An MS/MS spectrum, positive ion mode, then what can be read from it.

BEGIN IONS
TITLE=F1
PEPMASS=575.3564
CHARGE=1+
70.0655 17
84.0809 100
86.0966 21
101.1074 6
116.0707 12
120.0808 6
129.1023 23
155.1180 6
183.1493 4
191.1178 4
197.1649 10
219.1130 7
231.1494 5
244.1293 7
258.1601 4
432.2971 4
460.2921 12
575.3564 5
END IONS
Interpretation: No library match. No formula scored well. Low-mass fragments fit 155.1180 C8H15N2O+, 129.1023 C6H13N2O+, 120.0808 C8H10N+, 116.0707 C5H10NO2+, 101.1074 C5H13N2+, 86.0966 C5H12N+, 84.0809 C5H10N+, 70.0655 C4H8N+. Often a marker: 86.0966 (leucine or isoleucine immonium), 84.0809 (lysine or pipecolate immonium), 70.0655 (proline immonium); isomers are possible. It comes off at 4.1 min.

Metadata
Source: Escherichia coli
Acquired on: Q Exactive
Preparation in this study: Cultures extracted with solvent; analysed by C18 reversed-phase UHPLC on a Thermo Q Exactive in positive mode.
Method: C18 RP-UHPLC positive, Q Exactive
Data set: cheese cultures - Jan 2018
